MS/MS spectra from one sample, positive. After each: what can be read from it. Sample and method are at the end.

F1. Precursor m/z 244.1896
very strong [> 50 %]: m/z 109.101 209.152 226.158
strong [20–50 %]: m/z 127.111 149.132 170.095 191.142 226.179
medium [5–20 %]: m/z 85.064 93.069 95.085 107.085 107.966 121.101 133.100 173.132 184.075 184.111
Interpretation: Neutral losses: H2O to 226.179, H2O + NH3 to 209.152. Best ion formula, uncertain: C13H26NO3+. Estimated probability 0.65. RT 375 s.

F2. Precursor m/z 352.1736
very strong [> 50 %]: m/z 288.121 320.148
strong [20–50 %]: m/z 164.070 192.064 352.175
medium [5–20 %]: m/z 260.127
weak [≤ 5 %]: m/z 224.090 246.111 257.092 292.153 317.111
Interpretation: Neutral losses: CH4O to 320.148. Assigned ions: 320.148 C17H22NO5+, 288.121 C16H18NO4+, 192.064 C10H10NO3+. Likely formula C18H25NO6 ([M+H]+, ion C18H26NO6+). Estimated probability 0.87. RT 376 s.

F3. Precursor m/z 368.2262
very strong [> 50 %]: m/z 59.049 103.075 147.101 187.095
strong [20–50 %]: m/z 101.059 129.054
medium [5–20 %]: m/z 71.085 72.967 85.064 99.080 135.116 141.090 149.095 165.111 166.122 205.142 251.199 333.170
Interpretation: Formula candidates: C16H34NO8+ 0.57. If right, neutral C16H30O8, [M+NH4]+. Under C16H34NO8+: main product ions: 187.095 C9H15O4+, 147.101 C7H15O3+, 103.075 C5H11O2+, 59.049 C3H7O+. RT 376 s.

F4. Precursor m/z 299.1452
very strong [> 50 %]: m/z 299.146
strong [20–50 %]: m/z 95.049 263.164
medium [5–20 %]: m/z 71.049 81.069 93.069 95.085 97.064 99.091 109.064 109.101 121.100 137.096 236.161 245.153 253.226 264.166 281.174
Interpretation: By mass alone: 109.101 C8H13+, 99.091 C5H11N2+, 95.085 C7H11+, 95.049 C6H7O+, 81.069 C6H9+. RT 379 s.

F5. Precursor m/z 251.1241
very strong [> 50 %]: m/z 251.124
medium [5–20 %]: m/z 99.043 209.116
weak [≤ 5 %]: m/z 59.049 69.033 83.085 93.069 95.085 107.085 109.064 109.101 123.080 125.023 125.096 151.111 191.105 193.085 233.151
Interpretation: Likely formula C12H20O4 ([M+Na]+, ion C12H20NaO4+). This scan alone may not settle the call. Estimated probability 0.83. RT 381 s.

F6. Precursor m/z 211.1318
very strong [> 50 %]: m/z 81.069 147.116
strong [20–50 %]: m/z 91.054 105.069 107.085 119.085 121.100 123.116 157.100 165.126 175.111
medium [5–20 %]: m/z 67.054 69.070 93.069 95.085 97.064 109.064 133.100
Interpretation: Neutral losses: 2 H2O to 175.111, CH2O2 to 165.126, 3 H2O to 157.100, CH2O2 + H2O to 147.116. Assigned ions: 147.116 C11H15+, 123.116 C9H15+, 119.085 C9H11+, 81.069 C6H9+. A weak lead: FA 12:2;O2, C12H20O4, [M+H-H2O]+. Estimated probability 0.50. RT 381 s.

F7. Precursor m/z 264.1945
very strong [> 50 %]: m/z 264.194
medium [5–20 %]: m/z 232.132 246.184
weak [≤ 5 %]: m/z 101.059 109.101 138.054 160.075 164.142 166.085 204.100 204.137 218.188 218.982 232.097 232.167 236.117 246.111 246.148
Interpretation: Neutral losses: H2O to 246.184. Main product ions: 246.184 C16H24NO+, 204.137 C13H18NO+, 101.059 C5H9O2+. Likely formula C16H25NO2 ([M+H]+, ion C16H26NO2+). RT 382 s.

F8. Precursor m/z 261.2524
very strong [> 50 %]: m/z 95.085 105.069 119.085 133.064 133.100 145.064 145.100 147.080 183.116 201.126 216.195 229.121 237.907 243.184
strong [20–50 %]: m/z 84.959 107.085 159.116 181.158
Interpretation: Neutral losses: C2H7N to 216.195. Best ion formula, uncertain: C14H33N2O2+. This ion alone may not settle the call. RT 384 s.

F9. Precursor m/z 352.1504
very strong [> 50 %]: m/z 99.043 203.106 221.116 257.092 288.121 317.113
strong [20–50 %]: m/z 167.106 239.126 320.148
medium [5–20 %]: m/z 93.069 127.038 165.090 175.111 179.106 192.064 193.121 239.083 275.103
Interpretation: Neutral losses: H2O + NH3 to 317.113. Assigned ions: 317.113 C15H22ClO5+, 257.092 C13H18ClO3+, 221.116 C13H17O3+. Best ion formula, uncertain: C15H27ClNO6+. Estimated probability 0.82. RT 385 s.

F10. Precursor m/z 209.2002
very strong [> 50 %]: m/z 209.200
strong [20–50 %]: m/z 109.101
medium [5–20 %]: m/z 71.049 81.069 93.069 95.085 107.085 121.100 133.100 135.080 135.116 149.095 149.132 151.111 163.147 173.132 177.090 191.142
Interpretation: The ion is C13H25N2+. This scan alone may not settle the call. RT 386 s.

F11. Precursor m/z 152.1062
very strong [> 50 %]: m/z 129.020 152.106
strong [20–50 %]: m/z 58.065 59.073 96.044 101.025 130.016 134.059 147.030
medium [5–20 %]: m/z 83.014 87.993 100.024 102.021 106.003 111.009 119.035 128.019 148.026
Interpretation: Neutral losses: C4H8 to 96.044. Best ion formula, uncertain: C9H14NO+. RT 388 s.

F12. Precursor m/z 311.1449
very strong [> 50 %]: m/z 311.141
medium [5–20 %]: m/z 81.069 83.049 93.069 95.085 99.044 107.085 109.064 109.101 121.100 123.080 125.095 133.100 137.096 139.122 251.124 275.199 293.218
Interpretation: Neutral losses: C2H4O2 to 251.124. Formula candidates: C12H19N6O4+ 0.60. If right, neutral C12H18N6O4, [M+H]+. Under C12H19N6O4+: fragment formulas: 139.122 C8H15N2+, 125.095 C8H13O+. RT 391 s.

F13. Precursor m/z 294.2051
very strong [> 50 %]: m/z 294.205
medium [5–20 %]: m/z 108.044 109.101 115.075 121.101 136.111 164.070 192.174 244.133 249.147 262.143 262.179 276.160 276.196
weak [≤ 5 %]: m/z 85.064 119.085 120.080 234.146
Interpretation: Neutral losses: H2O to 276.196, CH4O to 262.179, C2H7N to 249.147. Main product ions: 262.179 C16H24NO2+, 249.147 C15H21O3+, 108.044 C6H6NO+. Likely formula C17H27NO3 ([M+H]+, ion C17H28NO3+). Estimated probability 0.81. RT 391 s.

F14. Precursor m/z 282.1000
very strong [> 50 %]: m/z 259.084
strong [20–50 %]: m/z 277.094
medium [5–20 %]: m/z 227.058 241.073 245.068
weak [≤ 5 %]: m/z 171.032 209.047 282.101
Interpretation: Reads as metal adduct ion. Estimated probability 0.72. RT 394 s.

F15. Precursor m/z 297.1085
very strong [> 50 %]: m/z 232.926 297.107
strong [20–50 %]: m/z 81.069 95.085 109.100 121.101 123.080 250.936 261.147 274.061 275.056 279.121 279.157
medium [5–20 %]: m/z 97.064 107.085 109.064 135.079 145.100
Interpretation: By mass alone: 123.080 C8H11O+, 121.101 C9H13+, 109.100 C8H13+, 95.085 C7H11+, 81.069 C6H9+. RT 394 s.

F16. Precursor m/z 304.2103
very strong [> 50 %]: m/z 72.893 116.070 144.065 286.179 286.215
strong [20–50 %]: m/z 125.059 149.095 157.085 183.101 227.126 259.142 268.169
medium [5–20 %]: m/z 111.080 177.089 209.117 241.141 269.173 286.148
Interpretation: The ion is C15H30NO5+. This ion alone may not settle the call. RT 394 s.

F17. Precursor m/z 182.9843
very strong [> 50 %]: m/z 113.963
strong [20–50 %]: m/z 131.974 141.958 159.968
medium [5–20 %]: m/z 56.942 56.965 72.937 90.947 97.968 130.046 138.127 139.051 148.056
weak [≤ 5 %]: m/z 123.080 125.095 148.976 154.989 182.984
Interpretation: Reads as inorganic or metal-containing ion. Estimated probability 0.80. RT 394 s.

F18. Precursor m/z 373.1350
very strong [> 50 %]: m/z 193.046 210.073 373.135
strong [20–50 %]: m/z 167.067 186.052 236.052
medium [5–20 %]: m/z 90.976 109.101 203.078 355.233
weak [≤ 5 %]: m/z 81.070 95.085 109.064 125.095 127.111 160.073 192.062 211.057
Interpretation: By mass alone: 109.101 C8H13+. Formula candidates: C17H22N2NaO6+ 0.12. RT 399 s.

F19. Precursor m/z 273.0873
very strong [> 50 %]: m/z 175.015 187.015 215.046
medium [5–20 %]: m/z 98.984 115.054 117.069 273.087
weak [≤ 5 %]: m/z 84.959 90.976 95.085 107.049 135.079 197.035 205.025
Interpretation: Fragment formulas: 215.046 C9H12O4P+, 187.015 C7H8O4P+, 175.015 C6H8O4P+, 117.069 C9H9+, 115.054 C9H7+, 98.984 H4O4P+. Best ion formula, uncertain: C12H18O5P+. Estimated probability 0.78. RT 402 s.

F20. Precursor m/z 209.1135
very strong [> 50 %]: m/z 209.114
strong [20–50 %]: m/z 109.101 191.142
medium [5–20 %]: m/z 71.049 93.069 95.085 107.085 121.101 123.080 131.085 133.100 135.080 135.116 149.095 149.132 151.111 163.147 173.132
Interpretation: Assigned ions: 149.095 C10H13O+, 121.101 C9H13+, 109.101 C8H13+, 107.085 C8H11+. Likely formula C10H18O3 ([M+Na]+, ion C10H18NaO3+). Estimated probability 0.74. RT 406 s.

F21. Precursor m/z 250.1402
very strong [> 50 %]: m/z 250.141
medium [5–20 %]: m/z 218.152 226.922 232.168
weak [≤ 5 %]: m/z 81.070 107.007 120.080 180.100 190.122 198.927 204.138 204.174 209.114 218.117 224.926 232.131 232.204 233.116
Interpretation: Best ion formula, uncertain: C12H21NNaO3+. This ion alone may not settle the call. RT 407 s.

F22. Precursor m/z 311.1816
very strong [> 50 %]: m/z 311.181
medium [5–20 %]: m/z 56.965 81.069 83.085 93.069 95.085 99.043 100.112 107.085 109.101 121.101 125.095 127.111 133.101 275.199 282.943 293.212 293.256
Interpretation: Likely formula C15H28O5 ([M+Na]+, ion C15H28NaO5+). This ion alone may not settle the call. Estimated probability 0.88. RT 408 s.

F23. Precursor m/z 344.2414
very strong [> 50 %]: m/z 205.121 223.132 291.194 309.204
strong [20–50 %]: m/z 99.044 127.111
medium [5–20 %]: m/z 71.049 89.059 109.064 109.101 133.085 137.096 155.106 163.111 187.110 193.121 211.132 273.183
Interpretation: Neutral losses: H2O + NH3 to 309.204. Fragments: 309.204 C18H29O4+, 291.194 C18H27O3+, 99.044 C5H7O2+. Likely formula C18H30O5 ([M+NH4]+, ion C18H34NO5+). Estimated probability 0.90. RT 410 s.

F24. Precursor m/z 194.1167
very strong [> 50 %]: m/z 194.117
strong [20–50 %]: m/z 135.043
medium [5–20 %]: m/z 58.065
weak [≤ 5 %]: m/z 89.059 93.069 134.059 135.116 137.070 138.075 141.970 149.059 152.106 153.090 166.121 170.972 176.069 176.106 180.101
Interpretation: Neutral losses: C2H2O to 152.106, C3H9N to 135.043. Fragments: 152.106 C9H14NO+, 135.043 C8H7O2+, 58.065 C3H8N+. Likely formula C11H15NO2 ([M+H]+, ion C11H16NO2+). Estimated probability 0.72. RT 410 s.

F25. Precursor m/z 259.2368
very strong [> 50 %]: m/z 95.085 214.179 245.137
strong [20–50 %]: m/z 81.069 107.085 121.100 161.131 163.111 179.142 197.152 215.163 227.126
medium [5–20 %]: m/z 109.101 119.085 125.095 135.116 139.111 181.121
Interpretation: Neutral losses: C2H7N to 214.179. Best ion formula, uncertain: C14H31N2O2+. This spectrum alone may not be enough to confirm it. Estimated probability 0.55. RT 411 s.

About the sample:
Source given for the study: environmental samples
Run details: method: laboratory 30; extract: PPL solid-phase extraction; material: algae extract
Title: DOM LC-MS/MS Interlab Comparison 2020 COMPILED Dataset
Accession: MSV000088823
